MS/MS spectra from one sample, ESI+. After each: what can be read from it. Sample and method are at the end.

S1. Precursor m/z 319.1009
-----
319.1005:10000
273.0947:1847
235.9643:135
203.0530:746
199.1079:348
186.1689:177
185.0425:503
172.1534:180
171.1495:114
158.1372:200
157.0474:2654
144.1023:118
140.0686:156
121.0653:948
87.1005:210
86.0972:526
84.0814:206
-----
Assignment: Neutral losses: CH2O2 to 273.0947, C6H10O5 to 157.0474. Fragments with one fitting formula: 121.0653 C8H9O+, 86.0972 C5H12N+, 84.0814 C5H10N+. No confident formula. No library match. RT 42 s.

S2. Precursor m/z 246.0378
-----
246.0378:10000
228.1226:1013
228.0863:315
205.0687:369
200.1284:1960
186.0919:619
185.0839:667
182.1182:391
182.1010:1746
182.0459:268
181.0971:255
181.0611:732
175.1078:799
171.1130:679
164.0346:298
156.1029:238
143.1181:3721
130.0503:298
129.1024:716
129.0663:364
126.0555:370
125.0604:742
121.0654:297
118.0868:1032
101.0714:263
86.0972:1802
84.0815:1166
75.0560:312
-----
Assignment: Best ion formula, uncertain: C10H9NNaO5+. This ion alone may not settle the call. RT 42 s.

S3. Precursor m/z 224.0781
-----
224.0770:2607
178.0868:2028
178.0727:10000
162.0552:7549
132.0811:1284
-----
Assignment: Best ion formula, uncertain: C8H10N5O3+. The call may need more than this one scan. RT 47 s.

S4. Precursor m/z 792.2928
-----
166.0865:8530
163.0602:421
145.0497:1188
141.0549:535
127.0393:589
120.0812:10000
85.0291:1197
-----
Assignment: Fragments with one fitting formula: 141.0549 C7H9O3+, 127.0393 C6H7O3+, 120.0812 C8H10N+, 85.0291 C4H5O2+. No confident formula. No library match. RT 50 s.

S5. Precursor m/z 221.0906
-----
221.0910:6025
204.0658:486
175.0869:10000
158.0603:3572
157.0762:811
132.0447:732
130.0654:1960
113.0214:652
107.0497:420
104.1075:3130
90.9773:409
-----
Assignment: Composition C9H14N2NaO3+; not identified further. This ion alone may not settle the call. RT 52 s.

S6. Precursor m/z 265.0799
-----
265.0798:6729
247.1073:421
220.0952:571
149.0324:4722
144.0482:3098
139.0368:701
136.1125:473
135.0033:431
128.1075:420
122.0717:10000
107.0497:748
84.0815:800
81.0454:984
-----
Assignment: Composition C10H14N2NaO5+; not identified further. RT 54 s.

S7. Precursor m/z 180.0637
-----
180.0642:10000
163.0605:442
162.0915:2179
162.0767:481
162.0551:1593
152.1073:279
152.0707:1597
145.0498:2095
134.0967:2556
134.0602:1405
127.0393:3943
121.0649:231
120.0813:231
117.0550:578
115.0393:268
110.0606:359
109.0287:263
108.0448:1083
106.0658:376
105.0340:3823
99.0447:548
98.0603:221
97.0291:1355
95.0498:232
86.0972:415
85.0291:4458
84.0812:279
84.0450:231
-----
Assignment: Fragments with one fitting formula: 127.0393 C6H7O3+, 117.0550 C5H9O3+, 115.0393 C5H7O3+, 110.0606 C6H8NO+, 108.0448 C6H6NO+, 99.0447 C5H7O2+, 97.0291 C5H5O2+, 95.0498 C6H7O+, 85.0291 C4H5O2+, 84.0812 C5H10N+, 84.0450 C4H6NO+. No confident formula. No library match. RT 54 s.

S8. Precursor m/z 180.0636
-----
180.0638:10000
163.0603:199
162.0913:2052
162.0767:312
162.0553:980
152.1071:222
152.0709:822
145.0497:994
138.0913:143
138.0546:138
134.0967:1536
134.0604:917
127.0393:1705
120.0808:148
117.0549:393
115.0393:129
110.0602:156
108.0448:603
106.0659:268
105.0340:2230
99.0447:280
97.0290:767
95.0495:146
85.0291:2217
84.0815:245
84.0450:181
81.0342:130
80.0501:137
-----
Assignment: Fragments with one fitting formula: 127.0393 C6H7O3+, 120.0808 C8H10N+, 117.0549 C5H9O3+, 115.0393 C5H7O3+, 108.0448 C6H6NO+, 99.0447 C5H7O2+, 97.0290 C5H5O2+, 95.0495 C6H7O+, 85.0291 C4H5O2+, 84.0815 C5H10N+, 84.0450 C4H6NO+, 81.0342 C5H5O+, 80.0501 C5H6N+. No confident formula. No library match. RT 60 s.

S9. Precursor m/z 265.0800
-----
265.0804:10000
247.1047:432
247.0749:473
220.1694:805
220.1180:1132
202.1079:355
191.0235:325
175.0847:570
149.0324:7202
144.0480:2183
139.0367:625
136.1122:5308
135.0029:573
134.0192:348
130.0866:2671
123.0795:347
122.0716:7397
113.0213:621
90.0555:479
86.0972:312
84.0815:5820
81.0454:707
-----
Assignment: Composition C10H14N2NaO5+; not identified further. This scan alone may not settle the call. RT 65 s.
Fragment ions: 81.0454 C4H5N2+; 84.0815 C5H10N+; 86.0972 C5H12N+; 90.0555 C3H8NO2+; 113.0213 C3H6NaO3+; 130.0866 C6H12NO2+; 139.0367 C5H8NaO3+; 149.0324 C5H6N2NaO2+; 175.0847 C8H12N2NaO+; 265.0804 precursor

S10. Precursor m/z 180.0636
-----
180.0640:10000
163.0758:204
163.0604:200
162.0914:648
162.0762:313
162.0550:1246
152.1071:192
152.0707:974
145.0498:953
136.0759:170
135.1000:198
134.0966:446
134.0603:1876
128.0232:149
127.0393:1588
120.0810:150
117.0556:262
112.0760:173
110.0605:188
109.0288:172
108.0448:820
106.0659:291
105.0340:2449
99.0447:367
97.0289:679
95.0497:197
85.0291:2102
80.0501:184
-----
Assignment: Fragments with one fitting formula: 127.0393 C6H7O3+, 117.0556 C5H9O3+, 112.0760 C6H10NO+, 110.0605 C6H8NO+, 108.0448 C6H6NO+, 99.0447 C5H7O2+, 97.0289 C5H5O2+, 95.0497 C6H7O+, 85.0291 C4H5O2+, 80.0501 C5H6N+. No confident formula. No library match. RT 66 s.

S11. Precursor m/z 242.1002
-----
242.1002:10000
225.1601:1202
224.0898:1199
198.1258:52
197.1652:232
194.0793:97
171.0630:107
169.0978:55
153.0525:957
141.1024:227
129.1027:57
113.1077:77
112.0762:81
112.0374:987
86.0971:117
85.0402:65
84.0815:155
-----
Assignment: [M+Na]+ of C9H17NO5, probably pantothenic acid, CC(C)(CO)C(O)C(=O)NCCC(=O)O. RT 73 s.
Structure candidates for C9H17NO5 [M+Na]+, most likely first: 0.77 pantothenic acid, CC(C)(CO)C(O)C(=O)NCCC(=O)O; 0.06 3-[(2,4-dihydroxy-4-methylpentanoyl)amino]propanoic acid, CC(C)(O)CC(O)C(=O)NCCC(=O)O; 0.05 CC(C)(CO)C(O)C(=O)OCCC(N)=O; 0.12 none of these
Fragment ions: 84.0815 C5H10N+; 86.0971 C5H12N+; 112.0374 C3H7NNaO2+; 112.0762 C6H10NO+; 153.0525 C6H10NaO3+; 171.0630 C6H12NaO4+; 194.0793 C8H13NNaO3+; 224.0898 C9H15NNaO4+; 242.1002 precursor

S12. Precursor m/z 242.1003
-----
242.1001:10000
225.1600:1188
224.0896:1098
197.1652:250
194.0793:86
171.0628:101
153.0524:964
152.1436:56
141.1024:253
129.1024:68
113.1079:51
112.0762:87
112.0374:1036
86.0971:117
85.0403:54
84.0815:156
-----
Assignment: [M+Na]+ of C9H17NO5, probably pantothenic acid, CC(C)(CO)C(O)C(=O)NCCC(=O)O. Likely class: Organooxygen compounds. RT 79 s.
Structure candidates for C9H17NO5 [M+Na]+, most likely first: 0.77 pantothenic acid, CC(C)(CO)C(O)C(=O)NCCC(=O)O; 0.06 3-[(2,4-dihydroxy-4-methylpentanoyl)amino]propanoic acid, CC(C)(O)CC(O)C(=O)NCCC(=O)O; 0.05 CC(C)(CO)C(O)C(=O)OCCC(N)=O; 0.12 none of these
Fragment ions: 84.0815 C5H10N+; 86.0971 C5H12N+; 112.0374 C3H7NNaO2+; 112.0762 C6H10NO+; 153.0524 C6H10NaO3+; 171.0628 C6H12NaO4+; 194.0793 C8H13NNaO3+; 224.0896 C9H15NNaO4+; 242.1001 precursor

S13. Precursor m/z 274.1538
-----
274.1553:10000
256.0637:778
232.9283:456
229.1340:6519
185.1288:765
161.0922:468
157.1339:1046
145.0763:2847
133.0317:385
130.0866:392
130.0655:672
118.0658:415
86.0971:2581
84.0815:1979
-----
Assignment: Fragments with one fitting formula: 157.1339 C8H17N2O+, 145.0763 C9H9N2+, 130.0866 C6H12NO2+, 130.0655 C9H8N+, 118.0658 C8H8N+, 86.0971 C5H12N+, 84.0815 C5H10N+. No confident formula. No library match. RT 80 s.

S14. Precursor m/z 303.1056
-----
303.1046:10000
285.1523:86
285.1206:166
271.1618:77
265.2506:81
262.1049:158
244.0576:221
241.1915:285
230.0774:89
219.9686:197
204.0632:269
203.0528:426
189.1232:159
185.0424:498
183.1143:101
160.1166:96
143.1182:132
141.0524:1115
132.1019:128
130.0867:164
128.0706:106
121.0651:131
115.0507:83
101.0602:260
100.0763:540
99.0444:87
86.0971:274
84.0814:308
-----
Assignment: Neutral losses: C6H10O5 to 141.0524. Fragments with one fitting formula: 130.0867 C6H12NO2+, 121.0651 C8H9O+, 115.0507 C4H7N2O2+, 101.0602 C5H9O2+, 100.0763 C5H10NO+, 99.0444 C5H7O2+, 86.0971 C5H12N+, 84.0814 C5H10N+. No confident formula. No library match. RT 81 s.

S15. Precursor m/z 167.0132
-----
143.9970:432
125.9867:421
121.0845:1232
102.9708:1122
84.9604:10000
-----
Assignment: Reads as inorganic or metal-containing ion. RT 82 s.

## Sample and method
Organism: Mus musculus
MS platform: Q Exactive
Preparation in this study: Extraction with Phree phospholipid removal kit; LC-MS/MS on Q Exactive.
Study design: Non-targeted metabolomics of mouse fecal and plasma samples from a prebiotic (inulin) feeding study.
Extract: Phree phospholipid removal kit
Treatment: inulin prebiotic
Project: Plasma and Fecal Samples
